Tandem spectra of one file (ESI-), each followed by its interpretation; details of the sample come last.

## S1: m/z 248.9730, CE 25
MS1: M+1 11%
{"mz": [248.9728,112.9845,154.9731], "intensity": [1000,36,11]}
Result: Reads as inorganic or metal-containing ion. A better scan would help confirm this. Confidence 0.78. Eluted at 17.5 min.

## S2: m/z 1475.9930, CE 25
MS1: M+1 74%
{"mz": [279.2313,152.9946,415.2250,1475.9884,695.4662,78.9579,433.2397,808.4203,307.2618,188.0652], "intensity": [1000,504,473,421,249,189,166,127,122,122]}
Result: Tentative composition C83H145O17P2-. A better scan would help confirm this. Eluted at 17.5 min.

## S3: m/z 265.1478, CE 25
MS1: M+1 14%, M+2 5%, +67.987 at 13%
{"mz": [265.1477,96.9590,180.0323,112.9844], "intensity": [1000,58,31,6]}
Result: Tentative composition C12H25O4S-. Eluted at 17.5 min.

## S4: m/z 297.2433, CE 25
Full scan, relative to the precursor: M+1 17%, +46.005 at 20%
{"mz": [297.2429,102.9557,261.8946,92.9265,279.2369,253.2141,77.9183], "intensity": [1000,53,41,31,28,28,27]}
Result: Tentative composition C18H33O3-. A better scan would help confirm this. Eluted at 17.5 min.

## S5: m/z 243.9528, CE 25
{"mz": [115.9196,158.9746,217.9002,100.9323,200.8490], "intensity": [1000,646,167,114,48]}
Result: Reads as inorganic or metal-containing ion. Confidence 0.80. Eluted at 17.5 min.

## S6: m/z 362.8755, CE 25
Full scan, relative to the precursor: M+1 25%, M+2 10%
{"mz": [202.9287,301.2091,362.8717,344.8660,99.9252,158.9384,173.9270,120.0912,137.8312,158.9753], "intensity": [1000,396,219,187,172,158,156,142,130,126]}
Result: Reads as inorganic or metal-containing ion. Confidence 0.80. Eluted at 17.5 min.

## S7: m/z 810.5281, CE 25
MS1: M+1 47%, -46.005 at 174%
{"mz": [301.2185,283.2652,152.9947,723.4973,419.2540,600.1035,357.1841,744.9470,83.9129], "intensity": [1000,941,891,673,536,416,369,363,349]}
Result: Tentative composition C44H77NO10P-. Eluted at 17.5 min.

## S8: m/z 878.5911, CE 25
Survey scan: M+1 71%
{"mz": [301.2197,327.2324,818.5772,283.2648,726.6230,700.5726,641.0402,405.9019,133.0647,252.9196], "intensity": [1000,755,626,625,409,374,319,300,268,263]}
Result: Tentative composition C49H85NO10P-. Eluted at 17.5 min.

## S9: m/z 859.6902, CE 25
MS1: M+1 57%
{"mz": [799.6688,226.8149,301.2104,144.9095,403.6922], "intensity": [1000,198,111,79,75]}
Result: Tentatively the lipid PE-Cer 44:1;O2 (C46H93N2O6P, [M+CH3COO]-). Confidence 0.64. Eluted at 17.5 min.
Peaks:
  m/z 799.6688 C46H92N2O6P-

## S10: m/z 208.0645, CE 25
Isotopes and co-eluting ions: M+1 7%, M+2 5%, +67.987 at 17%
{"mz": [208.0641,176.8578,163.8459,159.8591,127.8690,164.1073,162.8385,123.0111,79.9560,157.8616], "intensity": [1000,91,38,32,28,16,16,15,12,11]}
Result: Reads as inorganic or metal-containing ion. Confidence 0.80. Eluted at 17.5 min.

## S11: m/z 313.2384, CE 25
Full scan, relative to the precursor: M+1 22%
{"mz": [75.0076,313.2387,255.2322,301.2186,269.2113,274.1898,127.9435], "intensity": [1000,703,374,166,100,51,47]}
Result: Likely formula C18H34O4 ([M-H]-, ion C18H33O4-). Eluted at 17.5 min.

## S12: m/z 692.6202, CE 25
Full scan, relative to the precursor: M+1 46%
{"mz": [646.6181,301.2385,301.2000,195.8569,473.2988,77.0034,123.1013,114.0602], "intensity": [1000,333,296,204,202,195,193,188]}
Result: Tentative composition C43H82NO5-. A better scan would help confirm this. Eluted at 17.5 min.

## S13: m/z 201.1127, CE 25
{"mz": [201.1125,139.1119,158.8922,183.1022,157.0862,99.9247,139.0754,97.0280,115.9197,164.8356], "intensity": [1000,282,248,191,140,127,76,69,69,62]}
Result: Tentative composition C10H17O4-. A better scan would help confirm this. The spectrum may be mixed. Eluted at 17.5 min.

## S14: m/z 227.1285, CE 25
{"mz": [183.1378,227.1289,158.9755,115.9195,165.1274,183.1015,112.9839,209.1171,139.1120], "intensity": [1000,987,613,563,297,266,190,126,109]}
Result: Composition C12H19O4-; not identified further. A better scan would help confirm this. The spectrum may be mixed. Eluted at 17.5 min.

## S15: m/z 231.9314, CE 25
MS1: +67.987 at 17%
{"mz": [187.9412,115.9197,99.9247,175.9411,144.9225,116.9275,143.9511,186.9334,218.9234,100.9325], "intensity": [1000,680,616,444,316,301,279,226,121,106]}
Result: Reads as inorganic or metal-containing ion. Confidence 0.80. Eluted at 17.5 min.

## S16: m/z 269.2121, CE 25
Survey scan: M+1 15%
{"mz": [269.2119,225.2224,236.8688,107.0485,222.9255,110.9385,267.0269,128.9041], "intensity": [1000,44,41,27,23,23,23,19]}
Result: Tentative composition C16H29O3-. Eluted at 17.6 min.

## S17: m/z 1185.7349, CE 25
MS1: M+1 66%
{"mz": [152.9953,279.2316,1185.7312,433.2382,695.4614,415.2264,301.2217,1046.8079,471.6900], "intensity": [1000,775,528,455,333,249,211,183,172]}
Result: Likely formula C63H112O16P2 ([M-H]-, ion C63H111O16P2-). Confidence 0.73. Eluted at 17.6 min.
Peaks:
  m/z 152.9953 C3H6O5P-
  m/z 433.2382 C28H33O4-
  m/z 695.4614 C32H73O11P2-
  m/z 1185.7312 C63H111O16P2- precursor
Structure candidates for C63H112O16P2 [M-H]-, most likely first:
  CCCCCC=CCC=CCCCCCCCC(=O)OCC(O)COP(=O)(O)OCC(O)COP(=O)(O)OCC(COC(=O)CCCCCCCC=CCC=CCCCCC)OC(=O)CCCCCCCC=CCC=CCCCCC (0.43)
  1,2,2'-trilinoleoyl-,1'-monolysocardiolipin, CCCCCC=CCC=CCCCCCCCC(=O)OCC(COP(=O)(O)OCC(O)COP(=O)(O)OCC(CO)OC(=O)CCCCCCCC=CCC=CCCCCC)OC(=O)CCCCCCCC=CCC=CCCCCC (0.15)
  something else (0.42)

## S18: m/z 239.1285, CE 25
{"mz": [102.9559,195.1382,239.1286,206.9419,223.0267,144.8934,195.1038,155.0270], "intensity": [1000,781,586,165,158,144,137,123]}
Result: Tentative composition C13H19O4-. This ion alone may not settle the call. The spectrum may be mixed. Eluted at 17.6 min.

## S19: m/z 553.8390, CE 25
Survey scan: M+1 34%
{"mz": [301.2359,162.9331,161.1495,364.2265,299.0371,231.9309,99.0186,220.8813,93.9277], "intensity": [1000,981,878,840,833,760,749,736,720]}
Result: Reads as inorganic or metal-containing ion. A better scan would help confirm this. Confidence 0.78. Eluted at 17.6 min.

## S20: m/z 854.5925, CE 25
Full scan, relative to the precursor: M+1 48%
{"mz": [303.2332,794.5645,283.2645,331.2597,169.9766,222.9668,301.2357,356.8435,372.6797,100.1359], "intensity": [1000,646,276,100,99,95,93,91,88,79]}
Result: Probably PC 38:4, C46H84NO8P, as [M+HCOO]-. A better scan would help confirm this. Confidence 0.89. Eluted at 17.6 min.
Peaks:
  m/z 283.2645 C18H35O2-
  m/z 303.2332 C20H31O2-

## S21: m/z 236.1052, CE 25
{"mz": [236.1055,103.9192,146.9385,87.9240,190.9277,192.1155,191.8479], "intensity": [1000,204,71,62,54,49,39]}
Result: Reads as inorganic or metal-containing ion. Confidence 0.80. The spectrum may be mixed. Eluted at 17.6 min.

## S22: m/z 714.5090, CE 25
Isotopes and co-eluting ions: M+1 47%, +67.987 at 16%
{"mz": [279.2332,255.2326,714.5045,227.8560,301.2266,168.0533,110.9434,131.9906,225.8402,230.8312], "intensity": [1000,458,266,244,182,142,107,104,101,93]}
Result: Likely formula C39H74NO8P ([M-H]-, ion C39H73NO8P-). Class: Glycerophospholipids. A better scan would help confirm this. Confidence 0.92. Eluted at 17.6 min.
Peaks:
  m/z 255.2326 C16H31O2-
  m/z 279.2332 C18H31O2-
  m/z 714.5045 C39H73NO8P- precursor

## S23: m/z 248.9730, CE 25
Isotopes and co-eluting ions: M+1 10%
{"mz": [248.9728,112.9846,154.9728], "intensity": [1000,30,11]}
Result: Reads as inorganic or metal-containing ion. A better scan would help confirm this. Confidence 0.78. Eluted at 17.6 min.

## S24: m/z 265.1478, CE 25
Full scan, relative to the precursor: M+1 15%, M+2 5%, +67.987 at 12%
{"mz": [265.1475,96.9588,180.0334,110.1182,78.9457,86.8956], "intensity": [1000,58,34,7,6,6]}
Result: Tentative composition C12H25O4S-. Eluted at 17.6 min.

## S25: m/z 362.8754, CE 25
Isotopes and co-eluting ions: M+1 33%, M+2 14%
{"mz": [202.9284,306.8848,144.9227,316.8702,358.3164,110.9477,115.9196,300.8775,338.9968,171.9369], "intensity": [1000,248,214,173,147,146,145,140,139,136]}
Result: Reads as inorganic or metal-containing ion. Confidence 0.65. Eluted at 17.6 min.

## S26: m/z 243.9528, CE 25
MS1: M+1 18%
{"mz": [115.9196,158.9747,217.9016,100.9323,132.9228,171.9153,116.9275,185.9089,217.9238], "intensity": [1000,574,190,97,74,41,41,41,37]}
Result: Reads as inorganic or metal-containing ion. Confidence 0.80. Eluted at 17.6 min.

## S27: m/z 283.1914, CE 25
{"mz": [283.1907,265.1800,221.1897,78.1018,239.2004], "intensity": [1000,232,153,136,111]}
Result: Likely formula C16H28O4 ([M-H]-, ion C16H27O4-). Confidence 0.90. The spectrum may be mixed. Eluted at 17.6 min.
Peaks:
  m/z 239.2004 C15H27O2-
  m/z 265.1800 C16H25O3-
  m/z 283.1907 C16H27O4- precursor
Structure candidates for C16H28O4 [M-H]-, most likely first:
  Koninginin A, CCCCCCC1OC23OC1CCC2C(O)CCC3O (0.12)
  8-[(1R,2S)-2-(2-carboxyethyl)cyclopentyl]octanoic acid, O=C(O)CCCCCCCC1CCCC1CCC(=O)O (0.10)
  something else (0.78)

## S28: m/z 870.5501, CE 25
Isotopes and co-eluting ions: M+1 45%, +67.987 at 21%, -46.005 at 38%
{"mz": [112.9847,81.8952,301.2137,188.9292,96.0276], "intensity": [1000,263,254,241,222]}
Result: Tentative composition C46H81NO12P-. This ion alone may not settle the call. Much of the strong signal is not assigned to this ion. Eluted at 17.6 min.

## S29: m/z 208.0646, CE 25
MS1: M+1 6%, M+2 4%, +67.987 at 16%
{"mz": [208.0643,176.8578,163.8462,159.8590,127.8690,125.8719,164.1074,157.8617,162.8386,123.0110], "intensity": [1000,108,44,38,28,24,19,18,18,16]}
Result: Reads as inorganic or metal-containing ion. Confidence 0.80. Eluted at 17.6 min.

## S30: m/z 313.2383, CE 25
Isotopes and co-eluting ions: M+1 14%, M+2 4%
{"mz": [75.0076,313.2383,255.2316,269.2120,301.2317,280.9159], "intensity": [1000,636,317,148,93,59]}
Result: Likely formula C18H34O4 ([M-H]-, ion C18H33O4-). Eluted at 17.6 min.

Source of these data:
Organism: Mus musculus
Mass spectrometer: Thermo Q Exactive Plus Orbitrap
Method: negative mode, reversed phase C18
Genotype: wild type
Material: liver
Treatment: 24 h fasting, no NAC
Run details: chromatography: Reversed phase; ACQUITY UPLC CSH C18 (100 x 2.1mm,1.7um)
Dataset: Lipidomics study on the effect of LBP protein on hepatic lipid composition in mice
